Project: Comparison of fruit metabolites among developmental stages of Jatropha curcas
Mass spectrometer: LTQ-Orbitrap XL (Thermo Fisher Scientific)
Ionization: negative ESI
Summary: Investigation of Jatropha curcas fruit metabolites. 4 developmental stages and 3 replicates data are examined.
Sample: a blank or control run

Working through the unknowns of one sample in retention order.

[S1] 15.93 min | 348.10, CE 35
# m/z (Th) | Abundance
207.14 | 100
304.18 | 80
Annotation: Ion formula probably C16H18N3O4S-. A better scan would help confirm this.

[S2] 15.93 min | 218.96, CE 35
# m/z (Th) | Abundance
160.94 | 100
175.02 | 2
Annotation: Ion formula probably C8H5Cl2O3-.

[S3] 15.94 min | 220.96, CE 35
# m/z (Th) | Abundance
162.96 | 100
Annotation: Composition C8H5Cl2O3-; not identified further. What was isolated is the M+2 isotope of that ion.

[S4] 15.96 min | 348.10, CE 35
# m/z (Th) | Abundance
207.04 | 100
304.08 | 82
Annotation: Tentatively Ampicillin, CC1(C)SC2C(NC(=O)C(N)c3ccccc3)C(=O)N2C1C(=O)O or a related isomer (C16H19N3O4S, [M-H]-). A better scan would help confirm this. (p = 0.68).
Chance of each structure for C16H19N3O4S [M-H]-: Ampicillin, CC1(C)SC2C(NC(=O)C(N)c3ccccc3)C(=O)N2C1C(=O)O, p=0.68; Penicillin T, CC1(C)SC2C(NC(=O)Cc3ccc(N)cc3)C(=O)N2C1C(=O)O, p=0.03; none of these, p=0.29

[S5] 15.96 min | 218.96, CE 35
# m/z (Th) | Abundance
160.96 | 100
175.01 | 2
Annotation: Composition C8H5Cl2O3-; not identified further. A better scan would help confirm this.

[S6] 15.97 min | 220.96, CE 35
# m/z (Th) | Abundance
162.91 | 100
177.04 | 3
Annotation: Ion formula probably C8H5Cl2O3-. What was isolated is the M+2 isotope of that ion.

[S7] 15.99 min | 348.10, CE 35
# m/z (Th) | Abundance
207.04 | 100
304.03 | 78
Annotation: Tentatively Ampicillin, CC1(C)SC2C(NC(=O)C(N)c3ccccc3)C(=O)N2C1C(=O)O or a related isomer (C16H19N3O4S, [M-H]-). A better scan would help confirm this. (p = 0.68).
Chance of each structure for C16H19N3O4S [M-H]-: Ampicillin, CC1(C)SC2C(NC(=O)C(N)c3ccccc3)C(=O)N2C1C(=O)O, p=0.68; Penicillin T, CC1(C)SC2C(NC(=O)Cc3ccc(N)cc3)C(=O)N2C1C(=O)O, p=0.03; none of these, p=0.29

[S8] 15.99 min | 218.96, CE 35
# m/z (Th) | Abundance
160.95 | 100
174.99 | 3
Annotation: Ion formula probably C8H5Cl2O3-.

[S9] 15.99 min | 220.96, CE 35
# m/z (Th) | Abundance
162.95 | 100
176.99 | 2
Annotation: Composition C8H5Cl2O3-; not identified further. What was isolated is the M+2 isotope of that ion.

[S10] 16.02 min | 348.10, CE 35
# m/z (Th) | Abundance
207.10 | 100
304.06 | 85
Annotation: Tentatively Ampicillin, CC1(C)SC2C(NC(=O)C(N)c3ccccc3)C(=O)N2C1C(=O)O or a related isomer (C16H19N3O4S, [M-H]-). A better scan would help confirm this. (p = 0.68).
Chance of each structure for C16H19N3O4S [M-H]-: Ampicillin, CC1(C)SC2C(NC(=O)C(N)c3ccccc3)C(=O)N2C1C(=O)O, p=0.68; Penicillin T, CC1(C)SC2C(NC(=O)Cc3ccc(N)cc3)C(=O)N2C1C(=O)O, p=0.03; none of these, p=0.29

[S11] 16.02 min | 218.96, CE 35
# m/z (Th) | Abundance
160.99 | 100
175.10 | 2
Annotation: Ion formula probably C8H5Cl2O3-.

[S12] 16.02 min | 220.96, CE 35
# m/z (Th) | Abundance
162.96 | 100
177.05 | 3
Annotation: Composition C8H5Cl2O3-; not identified further. What was isolated is the M+2 isotope of that ion.

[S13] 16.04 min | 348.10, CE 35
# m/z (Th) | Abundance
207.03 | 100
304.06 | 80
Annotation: Tentatively Ampicillin, CC1(C)SC2C(NC(=O)C(N)c3ccccc3)C(=O)N2C1C(=O)O or a related isomer (C16H19N3O4S, [M-H]-). A better scan would help confirm this. (p = 0.68).
Chance of each structure for C16H19N3O4S [M-H]-: Ampicillin, CC1(C)SC2C(NC(=O)C(N)c3ccccc3)C(=O)N2C1C(=O)O, p=0.68; Penicillin T, CC1(C)SC2C(NC(=O)Cc3ccc(N)cc3)C(=O)N2C1C(=O)O, p=0.03; none of these, p=0.29

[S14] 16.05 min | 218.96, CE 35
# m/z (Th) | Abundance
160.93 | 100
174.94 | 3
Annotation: Composition C8H5Cl2O3-; not identified further. A better scan would help confirm this.

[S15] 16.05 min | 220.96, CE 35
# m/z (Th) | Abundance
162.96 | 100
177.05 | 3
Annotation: Composition C8H5Cl2O3-; not identified further. What was isolated is the M+2 isotope of that ion.

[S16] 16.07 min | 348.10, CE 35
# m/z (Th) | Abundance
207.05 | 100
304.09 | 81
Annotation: Tentatively Ampicillin, CC1(C)SC2C(NC(=O)C(N)c3ccccc3)C(=O)N2C1C(=O)O or a related isomer (C16H19N3O4S, [M-H]-). A better scan would help confirm this. (p = 0.56).
Chance of each structure for C16H19N3O4S [M-H]-: Ampicillin, CC1(C)SC2C(NC(=O)C(N)c3ccccc3)C(=O)N2C1C(=O)O, p=0.56; CC1(C)SC2CN(NC(=O)Cc3ccccc3)C(=O)N2C1C(=O)O, p=0.06; Penicillin T, CC1(C)SC2C(NC(=O)Cc3ccc(N)cc3)C(=O)N2C1C(=O)O, p=0.06; cephradine, CC1=C(C(=O)O)N2C(=O)C(NC(=O)C(N)C3=CCC=CC3)C2SC1, p=0.04; none of these, p=0.28

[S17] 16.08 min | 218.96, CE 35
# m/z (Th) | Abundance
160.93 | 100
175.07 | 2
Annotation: Composition C8H5Cl2O3-; not identified further. A better scan would help confirm this.

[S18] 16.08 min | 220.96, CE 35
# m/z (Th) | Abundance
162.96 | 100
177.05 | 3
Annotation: Ion formula probably C8H5Cl2O3-. What was isolated is the M+2 isotope of that ion.

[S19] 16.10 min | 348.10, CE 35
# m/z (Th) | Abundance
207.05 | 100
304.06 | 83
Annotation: Tentatively Ampicillin, CC1(C)SC2C(NC(=O)C(N)c3ccccc3)C(=O)N2C1C(=O)O or a related isomer (C16H19N3O4S, [M-H]-). A better scan would help confirm this. (p = 0.56).
Chance of each structure for C16H19N3O4S [M-H]-: Ampicillin, CC1(C)SC2C(NC(=O)C(N)c3ccccc3)C(=O)N2C1C(=O)O, p=0.56; CC1(C)SC2CN(NC(=O)Cc3ccccc3)C(=O)N2C1C(=O)O, p=0.06; Penicillin T, CC1(C)SC2C(NC(=O)Cc3ccc(N)cc3)C(=O)N2C1C(=O)O, p=0.06; cephradine, CC1=C(C(=O)O)N2C(=O)C(NC(=O)C(N)C3=CCC=CC3)C2SC1, p=0.04; none of these, p=0.28
